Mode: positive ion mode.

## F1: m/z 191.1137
106.064 30
107.059 64 C6H7N2+ loss of C5H8O
108.080 85 C7H10N+ loss of C4H5NO
116.049 12
117.057 38
118.064 68 C8H8N+ loss of C3H7NO
120.067 18
120.080 16
121.075 10
135.054 33
135.091 147 C8H11N2+ loss of C3H4O
136.094 14
163.087 1000 C9H11N2O+ loss of C2H4
163.121 20
164.090 106
Ion C11H15N2O+, likely [M+H]+ of C11H14N2O; structure open. (p = 0.74). Retention time: 371 s.

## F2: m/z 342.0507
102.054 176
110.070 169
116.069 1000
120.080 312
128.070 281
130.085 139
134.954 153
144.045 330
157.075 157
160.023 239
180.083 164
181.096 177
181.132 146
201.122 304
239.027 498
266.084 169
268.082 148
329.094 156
Best ion formula, uncertain: C16H12N3O4S+. This scan alone may not settle the call. Retention time: 332 s.

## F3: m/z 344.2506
98.095 110 C6H12N+
116.069 142 C5H10NO2+
120.080 118
128.070 100 C6H10NO2+
129.101 122 C6H13N2O+
130.064 136 C9H8N+
130.086 1000 C6H12NO2+
140.143 175 C9H18N+
147.113 904 C6H15N2O2+
170.154 226 C10H20NO+
186.092 95 C12H12NO+
197.165 83 C11H21N2O+
198.148 115 C11H20NO2+
213.103 193
214.087 74
229.155 95
260.197 98
342.182 508
Ion C17H34N3O4+, likely [M+H]+ of C17H33N3O4; structure open. (p = 0.73). Retention time: 310 s.

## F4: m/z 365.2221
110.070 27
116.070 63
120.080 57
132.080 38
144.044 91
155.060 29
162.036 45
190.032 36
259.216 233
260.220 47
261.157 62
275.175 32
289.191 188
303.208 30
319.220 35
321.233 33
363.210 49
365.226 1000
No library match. Ranked ion formulas (unconfirmed): C20H33N2O2S+, score 0.20. Losses from the precursor: CO2 to 321.233. Low-mass fragments fit 116.070 C5H10NO2+. Retention time: 360 s.

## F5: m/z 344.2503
112.074 115 C6H10NO+
116.069 612 C5H10NO2+
128.069 74 C6H10NO2+
129.101 329 C6H13N2O+
130.086 1000 C6H12NO2+
136.076 77 C8H10NO+
144.042 76 C9H6NO+
147.113 899 C6H15N2O2+
148.115 71
168.138 462 C10H18NO+
169.140 77
170.154 875 C10H20NO+
171.157 132
196.133 275 C11H18NO2+
198.149 284 C11H20NO2+
213.104 73
267.113 90
344.254 131 precursor
Ion C17H34N3O4+, likely [M+H]+ of C17H33N3O4; structure open. (p = 0.74). Retention time: 290 s.

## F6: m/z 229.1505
97.039 113 C4H5N2O+
103.052 87 C8H7+
111.054 102 C5H7N2O+
116.070 1000 C5H10NO2+
117.073 123
118.062 138
125.068 101
130.066 125 C9H8N+ loss of C2H13NO3
130.087 119 C6H12NO2+ loss of C5H9NO
131.072 99
156.079 124
175.087 100
182.084 191
187.088 115
201.102 146
202.075 113
214.108 156
227.155 362
Best ion formula, uncertain: C11H21N2O3+. Possibly formed in the source. (p = 0.55). Retention time: 314 s.

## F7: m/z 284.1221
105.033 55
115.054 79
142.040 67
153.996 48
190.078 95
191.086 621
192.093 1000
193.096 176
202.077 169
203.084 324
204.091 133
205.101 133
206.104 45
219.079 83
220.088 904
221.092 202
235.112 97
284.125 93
Likely calcium adduct ion: CaC12H24N2OS+. (p = 0.60). Retention time: 406 s.

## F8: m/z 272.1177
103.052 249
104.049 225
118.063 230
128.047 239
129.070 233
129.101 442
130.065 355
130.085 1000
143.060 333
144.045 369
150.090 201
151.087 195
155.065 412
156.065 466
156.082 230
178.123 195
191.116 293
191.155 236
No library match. No formula scored well. Retention time: 334 s.

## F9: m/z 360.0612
116.069 351
120.080 301
144.044 172 C9H6NO+
160.022 670
207.148 129
208.064 108
211.033 122
213.047 94 C12H9N2S+
217.133 100
220.087 130
239.027 1000 C13H7N2OS+
240.031 198
241.042 380 C13H9N2OS+
267.022 253
296.047 98 C15H10N3O2S+ loss of CH2O2 + H2O
314.059 147 C15H12N3O3S+ loss of CH2O2
316.273 111
342.055 246 C16H12N3O4S+ loss of H2O
Ion C16H14N3O5S+, likely [M+H]+ of C16H13N3O5S; structure open. Likely class: Carboxylic acids and derivatives. This scan alone may not settle the call. (p = 0.89). Retention time: 333 s.
Possible structures for C16H13N3O5S [M+H]+ (probability): Indolokine A8, O=C(O)CNC(=O)C1=NC(C(=O)O)=C(c2c[nH]c3ccccc23)SC1: 0.39; other: 0.61

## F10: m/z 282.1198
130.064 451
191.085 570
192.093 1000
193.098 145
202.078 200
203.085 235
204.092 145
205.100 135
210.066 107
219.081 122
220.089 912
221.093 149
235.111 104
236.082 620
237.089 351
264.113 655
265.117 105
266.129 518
Likely calcium adduct ion: CaC13H24NOS+. This scan alone may not settle the call. (p = 0.76). Retention time: 284 s.

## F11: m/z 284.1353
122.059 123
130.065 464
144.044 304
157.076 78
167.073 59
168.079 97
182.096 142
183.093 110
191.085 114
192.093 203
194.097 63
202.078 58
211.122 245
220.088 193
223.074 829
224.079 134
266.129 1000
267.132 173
Likely calcium adduct ion: CaC10H25N2O3Na+. (p = 0.51). Retention time: 304 s.

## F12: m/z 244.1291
98.059 256 C5H8NO+
103.053 375 C8H7+
120.079 1000
123.079 282 C8H11O+
129.070 279 C10H9+
141.069 259 C11H9+
143.084 286 C11H11+
144.081 402 C10H10N+
148.109 319 C10H14N+ loss of C5H4O2
154.071 479
155.061 369
156.094 482
170.096 668 C12H12N+ loss of C3H6O2
171.117 369 C13H15+ loss of C2H3NO2
172.111 322 C12H14N+ loss of C3H4O2
194.118 977 C11H16NO2+ loss of C4H2
198.124 329 C14H16N+ loss of CH2O2
215.076 349
Best ion formula, uncertain: C15H18NO2+. This scan alone may not settle the call. (p = 0.64). Retention time: 350 s.

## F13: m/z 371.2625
116.070 1000 C5H10NO2+
130.084 353 C6H12NO2+
143.117 808 C7H15N2O+
147.112 292 C6H15N2O2+
171.113 306 C8H15N2O2+
173.093 256 C12H13O+
185.164 297 C10H21N2O+
198.149 346 C11H20NO2+
211.144 249 C11H19N2O2+
213.123 373
213.160 293 C11H21N2O2+
260.196 346
294.182 292 C20H24NO+ loss of C3H11NO
323.166 208
327.211 254
368.164 329
369.173 355
371.265 292 precursor
Best ion formula, uncertain: C23H35N2O2+. This scan alone may not settle the call. (p = 0.66). Retention time: 355 s.

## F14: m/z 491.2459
116.070 244 C5H10NO2+
120.080 707
183.112 153 C9H15N2O2+
183.149 317 C10H19N2O+
199.108 457 C9H15N2O3+
213.123 294 C10H17N2O3+
217.133 521 C13H17N2O+
227.103 658
229.118 448
245.128 459 C14H17N2O2+
247.129 158
266.114 365
344.181 1000
345.185 137
351.170 178 C21H23N2O3+
351.203 582
374.172 180
491.250 562 precursor
Ion C24H35N4O7+, likely [M+H]+ of C24H34N4O7; structure open. This scan alone may not settle the call. (p = 0.77). Retention time: 296 s.

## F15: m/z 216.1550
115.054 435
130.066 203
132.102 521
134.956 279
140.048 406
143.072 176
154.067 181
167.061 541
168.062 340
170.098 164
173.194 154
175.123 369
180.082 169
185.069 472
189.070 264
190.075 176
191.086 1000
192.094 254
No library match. No formula scored well. Retention time: 376 s.

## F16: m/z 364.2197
110.070 133 C5H8N3+
116.069 77 C5H10NO2+
120.080 382
128.070 46 C6H10NO2+
129.101 79 C6H13N2O+
130.085 1000 C6H12NO2+
131.089 60
144.044 47 C9H6NO+
147.112 935 C6H15N2O2+
148.115 64
178.134 42 C10H16N3+
190.122 578 C12H16NO+
191.126 50
218.118 90 C13H16NO2+
223.155 38
246.180 46 C11H24N3O3+
321.196 79
364.224 63 precursor
Ion C19H30N3O4+, likely [M+H]+ of C19H29N3O4; structure open. (p = 0.89). Retention time: 294 s.
Possible structures for C19H29N3O4 [M+H]+ (probability): CCCC(=O)NC(Cc1ccccc1)C(=O)NC(CCCCN)C(=O)O (in silico): 0.11; other: 0.89

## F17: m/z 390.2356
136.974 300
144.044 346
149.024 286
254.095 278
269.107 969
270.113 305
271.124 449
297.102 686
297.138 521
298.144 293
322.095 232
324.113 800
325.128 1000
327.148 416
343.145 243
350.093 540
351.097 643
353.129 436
Best ion formula, uncertain: C21H32N3O4+. This scan alone may not settle the call. Much of the strong signal is not assigned to this ion. Retention time: 399 s.

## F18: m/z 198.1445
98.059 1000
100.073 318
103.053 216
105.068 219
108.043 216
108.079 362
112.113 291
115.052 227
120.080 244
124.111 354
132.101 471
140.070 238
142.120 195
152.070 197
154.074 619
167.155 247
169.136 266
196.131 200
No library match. No formula scored well. Retention time: 345 s.

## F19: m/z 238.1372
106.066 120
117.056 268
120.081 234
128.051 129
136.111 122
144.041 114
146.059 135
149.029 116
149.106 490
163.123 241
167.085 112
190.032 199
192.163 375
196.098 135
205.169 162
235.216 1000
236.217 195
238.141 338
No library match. No formula scored well. Retention time: 384 s.

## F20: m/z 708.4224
116.070 101 C5H10NO2+
197.128 219 C10H17N2O2+
199.108 189 C9H15N2O3+
211.144 114 C11H19N2O2+
213.123 935 C10H17N2O3+
214.126 112
217.118 134
296.197 182
298.176 606
312.192 306
369.249 135
397.244 786
398.247 165
427.255 220
468.318 132
496.312 1000
497.316 276
708.427 318 precursor
Likely CC(C)C(NC(=O)C(NC(=O)C1CCCN1C(=O)C(N)C(C)O)C(C)C)C(=O)NC(C(=O)N1CCCC1C(=O)N1CCCC1C(=O)O)C(C)C or a close isomer (C34H57N7O9, [M+H]+). Likely class: Polypeptides. (p = 0.78). Retention time: 283 s.
Possible structures for C34H57N7O9 [M+H]+ (probability): CC(C)C(NC(=O)C(NC(=O)C1CCCN1C(=O)C(N)C(C)O)C(C)C)C(=O)NC(C(=O)N1CCCC1C(=O)N1CCCC1C(=O)O)C(C)C: 0.78; other: 0.22

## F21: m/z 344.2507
112.075 53 C6H10NO+
129.101 106 C6H13N2O+
130.086 1000 C6H12NO2+
131.089 68
147.112 855 C6H15N2O2+
148.116 59
168.139 78 C10H18NO+
170.097 40
170.154 582 C10H20NO+
171.158 61
193.133 34
197.165 28
198.091 144
198.149 194 C11H20NO2+
215.118 160
231.171 31
260.197 45
344.254 65 precursor
Ion C17H34N3O4+, likely [M+H]+ of C17H33N3O4; structure open. (p = 0.75). Retention time: 294 s.

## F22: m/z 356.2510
95.084 45 C7H11+
98.095 299 C6H12N+
112.111 37
116.070 86 C5H10NO2+
120.080 68
130.065 34
144.044 35
154.158 1000 C10H20N+
155.162 83
193.134 34
197.164 196 C11H21N2O+
198.167 39
211.180 188 C12H23N2O+
239.175 83 C13H23N2O2+
243.170 521
244.172 70
253.054 161
356.253 34 precursor
Best ion formula, uncertain: C18H34N3O4+. Likely class: Carboxylic acids and derivatives. This scan alone may not settle the call. (p = 0.84). Retention time: 343 s.

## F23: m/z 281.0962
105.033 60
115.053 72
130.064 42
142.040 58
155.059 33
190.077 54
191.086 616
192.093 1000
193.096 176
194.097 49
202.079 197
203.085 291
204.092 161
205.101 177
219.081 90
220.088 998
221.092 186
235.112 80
Likely calcium adduct ion: CaC14H22OCl+. (p = 0.53). Retention time: 403 s.

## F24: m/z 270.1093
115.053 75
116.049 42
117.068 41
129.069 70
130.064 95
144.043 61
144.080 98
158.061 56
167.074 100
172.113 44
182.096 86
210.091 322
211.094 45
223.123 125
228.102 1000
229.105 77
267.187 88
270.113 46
Likely calcium adduct ion: CaC10H23O4Na+. (p = 0.58). Retention time: 401 s.

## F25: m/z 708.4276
116.070 105 C5H10NO2+
169.134 94 C9H17N2O+
197.128 223 C10H17N2O2+
199.107 182 C9H15N2O3+
213.123 984 C10H17N2O3+
214.127 108
296.196 179
298.176 565
299.180 93
312.191 115
369.250 107
397.244 696
398.247 153
468.318 123
478.302 113
496.312 1000
497.316 276
708.427 271 precursor
Likely CC(C)C(NC(=O)C(NC(=O)C1CCCN1C(=O)C(N)C(C)O)C(C)C)C(=O)NC(C(=O)N1CCCC1C(=O)N1CCCC1C(=O)O)C(C)C or a close isomer (C34H57N7O9, [M+H]+). Likely class: Polypeptides. (p = 0.79). Retention time: 297 s.
Possible structures for C34H57N7O9 [M+H]+ (probability): CC(C)C(NC(=O)C(NC(=O)C1CCCN1C(=O)C(N)C(C)O)C(C)C)C(=O)NC(C(=O)N1CCCC1C(=O)N1CCCC1C(=O)O)C(C)C: 0.79; other: 0.21

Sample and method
Sample origin: Photorhabdus or Xenorhabdus
MS platform: impact
Preparation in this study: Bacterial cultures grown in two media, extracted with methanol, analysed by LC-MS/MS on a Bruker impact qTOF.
Sample: extract: methanol; material: bacterial culture extract; method: Bruker impact qTOF LC-MS/MS
Study: PhotoXeno Thai screen
